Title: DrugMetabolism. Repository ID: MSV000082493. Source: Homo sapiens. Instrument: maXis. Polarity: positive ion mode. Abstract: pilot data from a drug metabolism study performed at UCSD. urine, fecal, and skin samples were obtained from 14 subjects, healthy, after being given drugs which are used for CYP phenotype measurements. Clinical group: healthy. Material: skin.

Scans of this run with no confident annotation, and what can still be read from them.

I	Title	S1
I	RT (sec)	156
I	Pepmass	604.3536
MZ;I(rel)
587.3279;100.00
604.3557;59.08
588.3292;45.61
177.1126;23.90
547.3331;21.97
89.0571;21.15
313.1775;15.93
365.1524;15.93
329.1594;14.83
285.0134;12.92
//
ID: C26H54NO14+; most likely C26H50O14 as [M+NH4]+. No structure assigned. This scan alone may not settle the call.
Possible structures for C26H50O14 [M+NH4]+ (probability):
OCCOCCOCCOCCOCCOC1COC2C(OCCOCCOCCOCCOCCO)COC12 (in silico) (0.08)
O=C(CCCCC(=O)OCCOCCOCCOCCOCCO)OCCOCCOCCOCCOCCO (in silico) (0.03)
other (0.89)
Fragment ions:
604.3557: C26H54NO14+ precursor
587.3279: C26H51O14+ loss of NH3
547.3331: C24H51O13+ loss of C2H3NO
329.1594: C16H25O7+
313.1775: C20H25O3+
177.1126: C8H17O4+

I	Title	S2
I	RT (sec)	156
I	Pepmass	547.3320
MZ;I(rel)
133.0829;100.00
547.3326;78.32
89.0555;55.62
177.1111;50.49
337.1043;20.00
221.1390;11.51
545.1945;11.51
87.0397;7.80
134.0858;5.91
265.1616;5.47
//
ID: Ion formula probably C24H51O13+. This scan alone may not settle the call. Some main peaks are unassigned, so the spectrum may be mixed.

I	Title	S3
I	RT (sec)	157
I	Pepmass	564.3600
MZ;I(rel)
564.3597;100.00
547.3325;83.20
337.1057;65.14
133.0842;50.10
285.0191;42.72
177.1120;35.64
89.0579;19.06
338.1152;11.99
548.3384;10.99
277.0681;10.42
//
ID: [M+NH4]+ of C24H50O13, probably dodecaethylene glycol, OCCOCCOCCOCCOCCOCCOCCOCCOCCOCCOCCOCCO.
Possible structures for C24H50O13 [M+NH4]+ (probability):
dodecaethylene glycol, OCCOCCOCCOCCOCCOCCOCCOCCOCCOCCOCCOCCO (0.85)
other (0.15)
Fragment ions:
564.3597: C24H54NO13+ precursor
547.3325: C24H51O13+ loss of NH3
177.1120: C8H17O4+ (*CCOCCOCCOCCO)
133.0842: C6H13O3+ (*CCOCCOCCO)
89.0579: C4H9O2+ (*CCOCCO)

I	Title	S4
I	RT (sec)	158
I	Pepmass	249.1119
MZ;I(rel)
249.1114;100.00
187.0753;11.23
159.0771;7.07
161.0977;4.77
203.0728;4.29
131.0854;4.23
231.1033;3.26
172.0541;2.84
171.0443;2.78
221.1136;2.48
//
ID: Ion formula probably C14H17O4+.

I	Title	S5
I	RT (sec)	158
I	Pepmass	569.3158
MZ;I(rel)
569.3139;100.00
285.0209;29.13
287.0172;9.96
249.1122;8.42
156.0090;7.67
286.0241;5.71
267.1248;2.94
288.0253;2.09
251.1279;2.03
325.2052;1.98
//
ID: [M+Na]+ of C24H50O13, probably dodecaethylene glycol, OCCOCCOCCOCCOCCOCCOCCOCCOCCOCCOCCOCCO. This ion alone may not settle the call.
Fragment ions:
251.1279: C14H19O4+
249.1122: C14H17O4+

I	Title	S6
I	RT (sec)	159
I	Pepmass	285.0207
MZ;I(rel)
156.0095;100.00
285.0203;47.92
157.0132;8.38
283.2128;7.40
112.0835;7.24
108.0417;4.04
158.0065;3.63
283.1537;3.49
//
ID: [M+H]+ of C10H9ClN4O2S, probably Sulfachloropyridazine, Nc1ccc(S(=O)(=O)Nc2ccc(Cl)nn2)cc1. Likely class: Benzene and substituted derivatives.
Possible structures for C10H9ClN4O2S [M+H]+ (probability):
Sulfachloropyridazine, Nc1ccc(S(=O)(=O)Nc2ccc(Cl)nn2)cc1 (0.87)
Sulfaclozine, Nc1ccc(S(=O)(=O)Nc2cncc(Cl)n2)cc1 (0.04)
other (0.09)

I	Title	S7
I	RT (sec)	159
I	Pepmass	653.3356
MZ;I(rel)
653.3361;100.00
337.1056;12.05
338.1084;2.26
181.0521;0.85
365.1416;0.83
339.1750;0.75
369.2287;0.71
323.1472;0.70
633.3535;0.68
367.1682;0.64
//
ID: Ion formula probably C28H54NaO15+. This ion alone may not settle the call.

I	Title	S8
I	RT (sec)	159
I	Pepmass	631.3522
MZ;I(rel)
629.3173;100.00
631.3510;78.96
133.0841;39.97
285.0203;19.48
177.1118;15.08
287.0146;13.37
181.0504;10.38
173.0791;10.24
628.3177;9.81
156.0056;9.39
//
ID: Ion formula probably C28H55O15+. This ion alone may not settle the call.

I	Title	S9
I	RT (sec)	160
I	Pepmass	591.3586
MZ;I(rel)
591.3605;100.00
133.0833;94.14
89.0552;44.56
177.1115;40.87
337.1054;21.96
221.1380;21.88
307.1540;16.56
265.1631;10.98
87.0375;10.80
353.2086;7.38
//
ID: Ion formula C26H55O14+; adduct and structure open. This scan alone may not settle the call.

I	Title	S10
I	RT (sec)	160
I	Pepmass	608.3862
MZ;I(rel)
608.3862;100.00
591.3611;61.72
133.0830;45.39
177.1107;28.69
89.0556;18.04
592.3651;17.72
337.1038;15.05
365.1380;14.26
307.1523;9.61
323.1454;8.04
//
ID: [M+NH4]+ of C26H54O14, probably HO-PEG13-OH, OCCOCCOCCOCCOCCOCCOCCOCCOCCOCCOCCOCCOCCO. Likely class: Organooxygen compounds.
Possible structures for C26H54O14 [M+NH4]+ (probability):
HO-PEG13-OH, OCCOCCOCCOCCOCCOCCOCCOCCOCCOCCOCCOCCOCCO (0.78)
other (0.22)
Fragment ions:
608.3862: C26H58NO14+ precursor
591.3611: C26H55O14+ loss of NH3
323.1454: C17H23O6+
307.1523: C17H23O5+
177.1107: C8H17O4+ (*CCOCCOCCOCCO)

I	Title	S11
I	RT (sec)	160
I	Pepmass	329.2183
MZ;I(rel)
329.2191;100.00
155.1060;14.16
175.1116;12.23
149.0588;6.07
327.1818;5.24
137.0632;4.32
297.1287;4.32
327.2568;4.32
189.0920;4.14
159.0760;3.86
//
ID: Ion formula probably C15H29N4O4+. This scan alone may not settle the call.

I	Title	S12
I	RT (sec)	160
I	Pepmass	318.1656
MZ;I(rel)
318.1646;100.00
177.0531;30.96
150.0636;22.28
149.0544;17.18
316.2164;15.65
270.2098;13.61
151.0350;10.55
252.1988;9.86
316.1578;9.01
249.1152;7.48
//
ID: Ion formula probably C13H24N3O6+. The call may need more than this one scan.

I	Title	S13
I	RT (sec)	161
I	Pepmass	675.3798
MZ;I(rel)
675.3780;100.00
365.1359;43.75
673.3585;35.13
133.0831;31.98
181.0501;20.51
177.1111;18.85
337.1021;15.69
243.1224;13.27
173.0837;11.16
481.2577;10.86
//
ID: Ion formula probably C30H59O16+. This ion alone may not settle the call.

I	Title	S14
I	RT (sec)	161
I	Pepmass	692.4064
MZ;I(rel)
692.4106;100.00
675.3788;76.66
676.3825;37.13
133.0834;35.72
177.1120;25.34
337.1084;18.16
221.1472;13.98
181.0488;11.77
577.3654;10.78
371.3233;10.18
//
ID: C30H62NO16+; most likely C30H58O16 as [M+NH4]+. No structure assigned. This scan alone may not settle the call.
Possible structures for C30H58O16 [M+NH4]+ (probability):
OCCOCCOCCOCCOCCOCCOC1COC2C(OCCOCCOCCOCCOCCOCCO)COC12 (in silico) (0.07)
O=C(O)CCCCC(=O)OCCOCCOCCOCCOCCOCCOCCOCCOCCOCCOCCOCCO (0.03)
O=C(CCCCC(=O)OCCOCCOCCOCCOCCOCCO)OCCOCCOCCOCCOCCOCCO (in silico) (0.03)
other (0.87)
Fragment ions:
692.4106: C30H62NO16+ precursor
675.3788: C30H59O16+ loss of NH3
181.0488: C9H9O4+
177.1120: C8H17O4+

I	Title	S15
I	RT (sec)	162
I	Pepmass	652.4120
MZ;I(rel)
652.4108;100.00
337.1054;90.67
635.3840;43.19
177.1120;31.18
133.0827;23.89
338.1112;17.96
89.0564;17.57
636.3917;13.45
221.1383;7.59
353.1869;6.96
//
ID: Ion formula C28H62NO15+; adduct and structure open.

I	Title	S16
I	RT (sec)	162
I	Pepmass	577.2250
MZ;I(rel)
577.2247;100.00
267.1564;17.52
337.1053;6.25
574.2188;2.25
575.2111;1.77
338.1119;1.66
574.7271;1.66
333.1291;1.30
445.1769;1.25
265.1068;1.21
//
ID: C27H38NaO12+; most likely C27H38O12 as [M+Na]+. No structure assigned. This ion alone may not settle the call.
Fragment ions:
577.2247: C27H38NaO12+ precursor
445.1769: C22H30NaO8+
337.1053: C18H18NaO5+
265.1068: C14H17O5+

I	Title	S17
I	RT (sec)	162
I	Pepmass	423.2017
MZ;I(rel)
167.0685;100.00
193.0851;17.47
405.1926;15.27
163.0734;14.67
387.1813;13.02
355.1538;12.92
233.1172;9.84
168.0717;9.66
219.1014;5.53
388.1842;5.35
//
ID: Tentatively 5,5'-Dimethoxysecoisolariciresinol, COc1cc(CC(CO)C(CO)Cc2cc(OC)c(O)c(OC)c2)cc(OC)c1O (C22H30O8, [M+H]+). Likely class: Dibenzylbutane lignans.
Possible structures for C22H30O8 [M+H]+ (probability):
5,5'-Dimethoxysecoisolariciresinol, COc1cc(CC(CO)C(CO)Cc2cc(OC)c(O)c(OC)c2)cc(OC)c1O (0.58)
other (0.42)
Fragment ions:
405.1926: C22H29O7+ loss of H2O
387.1813: C22H27O6+ loss of 2 H2O
355.1538: C21H23O5+ loss of CH8O3
233.1172: C14H17O3+
219.1014: C13H15O3+
193.0851: C11H13O3+
167.0685: C9H11O3+
163.0734: C10H11O2+

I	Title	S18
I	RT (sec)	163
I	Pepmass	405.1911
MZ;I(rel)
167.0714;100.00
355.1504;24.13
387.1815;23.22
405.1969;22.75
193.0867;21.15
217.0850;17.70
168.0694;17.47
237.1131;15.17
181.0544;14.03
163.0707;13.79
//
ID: Ion formula probably C22H29O7+.

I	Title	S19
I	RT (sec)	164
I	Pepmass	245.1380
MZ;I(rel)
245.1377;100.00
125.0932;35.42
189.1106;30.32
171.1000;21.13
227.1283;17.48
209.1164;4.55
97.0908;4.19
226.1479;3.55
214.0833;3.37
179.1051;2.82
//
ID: Ion formula probably C12H21O5+.
Fragment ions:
245.1377: C12H21O5+ precursor
227.1283: C12H19O4+ loss of H2O
209.1164: C12H17O3+ loss of 2 H2O
189.1106: C9H17O4+ loss of C3H4O
179.1051: C11H15O2+ loss of CH6O3
171.1000: C9H15O3+ loss of C3H6O2

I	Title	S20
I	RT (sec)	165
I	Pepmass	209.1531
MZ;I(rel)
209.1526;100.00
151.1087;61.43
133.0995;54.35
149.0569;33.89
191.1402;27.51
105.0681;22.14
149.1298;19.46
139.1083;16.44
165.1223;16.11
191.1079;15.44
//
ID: Ion formula probably C13H21O2+. Some main peaks are unassigned, so the spectrum may be mixed.

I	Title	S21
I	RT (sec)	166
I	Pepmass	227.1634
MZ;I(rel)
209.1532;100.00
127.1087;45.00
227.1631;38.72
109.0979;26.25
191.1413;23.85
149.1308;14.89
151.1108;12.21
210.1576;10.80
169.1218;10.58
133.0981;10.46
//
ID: C13H23O3+; most likely C13H22O3 as [M+H]+. No structure assigned.
Possible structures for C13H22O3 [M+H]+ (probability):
6,6-dimethyl-2,5,10-undecanetrione, CC(=O)CCCC(C)(C)C(=O)CCC(C)=O (0.19)
other (0.81)
Fragment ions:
227.1631: C13H23O3+ precursor
209.1532: C13H21O2+ loss of H2O
191.1413: C13H19O+ loss of 2 H2O
169.1218: C10H17O2+ loss of C3H6O
151.1108: C10H15O+ loss of C3H8O2
149.1308: C11H17+ loss of C2H6O3

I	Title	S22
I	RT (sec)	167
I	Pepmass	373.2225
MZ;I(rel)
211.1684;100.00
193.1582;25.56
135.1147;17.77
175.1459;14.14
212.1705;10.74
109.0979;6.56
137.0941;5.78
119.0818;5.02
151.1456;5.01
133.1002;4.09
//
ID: [M+H]+ of C19H32O7; a weak lead is CC1=C(CCC(C)OC2OC(CO)C(O)C(O)C2O)C(C)(C)CC(=O)C1 or something close to it. Likely class: Fatty Acyls.
Possible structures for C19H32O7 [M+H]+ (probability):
CC1=C(CCC(C)OC2OC(CO)C(O)C(O)C2O)C(C)(C)CC(=O)C1 (0.56)
other (0.44)
Fragment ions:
211.1684: C13H23O2+
193.1582: C13H21O+
175.1459: C13H19+
137.0941: C9H13O+
135.1147: C10H15+
133.1002: C10H13+

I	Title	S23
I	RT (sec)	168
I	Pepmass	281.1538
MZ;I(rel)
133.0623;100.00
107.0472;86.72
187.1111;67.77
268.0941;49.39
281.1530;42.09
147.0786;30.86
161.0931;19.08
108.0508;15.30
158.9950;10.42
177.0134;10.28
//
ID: Ion formula probably C19H21O2+.

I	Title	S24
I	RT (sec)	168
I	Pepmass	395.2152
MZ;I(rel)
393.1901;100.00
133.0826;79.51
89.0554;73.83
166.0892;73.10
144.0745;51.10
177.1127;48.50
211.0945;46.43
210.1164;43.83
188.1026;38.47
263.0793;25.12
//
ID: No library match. No formula scored well. Low-mass fragments fit 144.0745 C5H10N3O2+.

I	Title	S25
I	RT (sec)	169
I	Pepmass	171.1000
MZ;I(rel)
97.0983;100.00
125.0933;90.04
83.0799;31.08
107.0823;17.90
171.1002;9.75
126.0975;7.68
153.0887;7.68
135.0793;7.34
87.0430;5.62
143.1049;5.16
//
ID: Ion formula C9H15O3+; adduct and structure open. This scan alone may not settle the call. Some main peaks are unassigned, so the spectrum may be mixed.

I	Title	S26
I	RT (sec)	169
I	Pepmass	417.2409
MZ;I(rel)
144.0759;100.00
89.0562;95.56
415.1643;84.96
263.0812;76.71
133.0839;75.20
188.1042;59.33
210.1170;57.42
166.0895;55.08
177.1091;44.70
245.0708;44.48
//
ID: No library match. No formula scored well.

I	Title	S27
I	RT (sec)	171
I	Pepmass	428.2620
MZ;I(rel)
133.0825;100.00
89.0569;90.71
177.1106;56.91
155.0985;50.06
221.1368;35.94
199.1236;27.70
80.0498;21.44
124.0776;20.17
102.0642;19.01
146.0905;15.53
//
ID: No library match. No formula scored well. Low-mass fragments fit 102.0642 C3H8N3O+, 80.0498 C5H6N+.

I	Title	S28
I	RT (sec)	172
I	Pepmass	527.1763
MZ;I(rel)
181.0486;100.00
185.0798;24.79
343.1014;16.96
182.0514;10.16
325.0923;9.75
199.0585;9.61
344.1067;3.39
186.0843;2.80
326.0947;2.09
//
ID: [M+H]+ of C24H30O13; a weak lead is COc1cc(C(=O)OCC2OC(Oc3cc(OC)c(OC)c(OC)c3)C(O)C(O)C2O)cc(OC)c1O or something close to it. Likely class: Tannins.
Possible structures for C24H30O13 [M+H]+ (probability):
COc1cc(C(=O)OCC2OC(Oc3cc(OC)c(OC)c(OC)c3)C(O)C(O)C2O)cc(OC)c1O (0.12)
COc1cc(OC)c(OC2OC(COC(=O)c3cc(OC)c(O)c(OC)c3)C(O)C(O)C2O)c(OC)c1 (in silico) (0.04)
other (0.84)
Fragment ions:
343.1014: C15H19O9+
325.0923: C15H17O8+
199.0585: C9H11O5+
185.0798: C9H13O4+
181.0486: C9H9O4+

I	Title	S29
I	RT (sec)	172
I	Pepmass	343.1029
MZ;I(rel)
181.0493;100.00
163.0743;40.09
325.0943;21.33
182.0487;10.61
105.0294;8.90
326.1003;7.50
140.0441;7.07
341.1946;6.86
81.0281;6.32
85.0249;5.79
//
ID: Ion formula probably C15H19O9+. This scan alone may not settle the call.
Fragment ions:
181.0493: C9H9O4+
163.0743: C10H11O2+

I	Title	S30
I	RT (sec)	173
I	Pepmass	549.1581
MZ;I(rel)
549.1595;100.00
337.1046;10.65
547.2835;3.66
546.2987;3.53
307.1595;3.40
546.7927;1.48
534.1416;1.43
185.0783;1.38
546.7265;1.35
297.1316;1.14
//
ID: Ion formula probably C24H30NaO13+. This ion alone may not settle the call.

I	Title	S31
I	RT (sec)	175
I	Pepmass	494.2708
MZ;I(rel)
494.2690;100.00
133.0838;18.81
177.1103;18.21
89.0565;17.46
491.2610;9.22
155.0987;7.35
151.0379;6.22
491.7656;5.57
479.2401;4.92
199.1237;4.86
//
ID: Ion formula probably C26H40NO8+. This ion alone may not settle the call.

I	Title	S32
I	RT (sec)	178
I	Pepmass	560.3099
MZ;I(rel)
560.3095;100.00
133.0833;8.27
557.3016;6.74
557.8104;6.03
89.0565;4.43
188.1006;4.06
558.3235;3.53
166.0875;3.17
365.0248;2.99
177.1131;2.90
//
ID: Ion formula probably C27H46NO11+. This scan alone may not settle the call.

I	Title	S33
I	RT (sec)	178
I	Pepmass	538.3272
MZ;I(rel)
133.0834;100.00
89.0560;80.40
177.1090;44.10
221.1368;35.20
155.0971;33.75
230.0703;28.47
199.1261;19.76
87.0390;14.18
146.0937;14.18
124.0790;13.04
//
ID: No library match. No formula scored well.

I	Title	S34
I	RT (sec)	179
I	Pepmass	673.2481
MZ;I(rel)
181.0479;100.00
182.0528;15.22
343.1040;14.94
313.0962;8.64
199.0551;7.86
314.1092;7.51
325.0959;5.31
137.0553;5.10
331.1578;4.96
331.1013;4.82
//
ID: C34H41O14+; most likely C34H40O14 as [M+H]+. No structure assigned. Likely class: Tannins.
Fragment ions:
343.1040: C15H19O9+
331.1578: C12H27O10+
331.1013: C14H19O9+
181.0479: C9H9O4+
